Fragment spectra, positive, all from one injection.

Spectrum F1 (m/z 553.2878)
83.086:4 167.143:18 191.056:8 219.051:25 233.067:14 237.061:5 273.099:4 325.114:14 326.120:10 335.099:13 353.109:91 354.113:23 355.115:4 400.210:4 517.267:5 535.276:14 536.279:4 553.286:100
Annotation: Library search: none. No confident formula. Losses from the precursor: H2O to 535.276. Fragments with one fitting formula: 167.143 C11H19O+. It comes off at 440 s.

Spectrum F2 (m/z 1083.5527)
187.107:2[C8H15N2O3+] 245.129:3[C14H17N2O2+] 252.134:2[C12H18N3O3+] 312.154:4[C14H22N3O5+] 337.224:13[C17H29N4O3+] 338.227:2 365.218:16 366.221:2 447.222:3 475.217:6 577.299:3 609.338:4 676.367:3 719.340:5 839.429:3 1055.556:5[C54H75N10O12+] 1056.555:3 1083.548:100[precursor]
Annotation: Tentative composition C55H75N10O13+. (p = 0.51). It comes off at 444 s.

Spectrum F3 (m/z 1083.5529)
183.148:2 187.107:2[C8H15N2O3+] 245.129:2[C14H17N2O2+] 312.155:3[C14H22N3O5+] 337.223:13 338.225:2 365.218:16 366.222:3 447.222:2 475.219:6 577.296:3 609.340:5 676.365:3 719.338:5 839.428:3 1055.556:5[C54H75N10O12+] 1056.557:3 1083.549:100[precursor]
Annotation: Tentative composition C55H75N10O13+. (p = 0.51). It comes off at 446 s.

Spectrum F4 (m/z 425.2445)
230.154:55[C15H20NO+] 231.157:7 274.144:3 291.170:100[C16H23N2O3+] 292.173:16
Annotation: Tentative composition C25H33N2O4+. (p = 0.60). It comes off at 447 s.

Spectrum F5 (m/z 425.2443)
230.154:62[C15H20NO+] 231.157:11 274.144:3 291.170:100[C16H23N2O3+] 292.173:16
Annotation: Tentative composition C25H33N2O4+. (p = 0.60). It comes off at 448 s.

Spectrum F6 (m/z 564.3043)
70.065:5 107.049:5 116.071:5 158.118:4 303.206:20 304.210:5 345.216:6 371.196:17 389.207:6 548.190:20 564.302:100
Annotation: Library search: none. No confident formula. Fragments with one fitting formula: 158.118 C8H16NO2+, 116.071 C5H10NO2+, 107.049 C7H7O+, 70.065 C4H8N+. It comes off at 452 s.

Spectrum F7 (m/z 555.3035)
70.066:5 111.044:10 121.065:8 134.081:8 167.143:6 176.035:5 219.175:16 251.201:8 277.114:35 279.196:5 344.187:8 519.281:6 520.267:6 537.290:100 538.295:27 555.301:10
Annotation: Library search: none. Ranked ion formulas (unconfirmed): C26H43N4O9+, score 0.27. Fragments with one fitting formula: 167.143 C11H19O+, 134.081 C5H12NO3+, 121.065 C8H9O+, 111.044 C6H7O2+. It comes off at 468 s.

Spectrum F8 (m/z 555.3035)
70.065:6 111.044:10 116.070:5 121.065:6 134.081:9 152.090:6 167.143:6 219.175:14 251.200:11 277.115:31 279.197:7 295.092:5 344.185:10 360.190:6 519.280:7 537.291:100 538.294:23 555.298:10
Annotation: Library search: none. Ranked ion formulas (unconfirmed): C26H43N4O9+, score 0.27. Fragments with one fitting formula: 134.081 C5H12NO3+, 121.065 C8H9O+, 116.070 C5H10NO2+, 70.065 C4H8N+. It comes off at 469 s.

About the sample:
Source: Burkholderia
Instrument: impact
Preparation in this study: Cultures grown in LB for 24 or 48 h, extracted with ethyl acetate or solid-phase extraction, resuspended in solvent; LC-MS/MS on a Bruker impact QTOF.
Medium: LB
Extract: solid-phase extraction
Strain: Burkholderia multivorans CF-1
Time: 48 h
Data set: Burkholderia trimethoprim LB
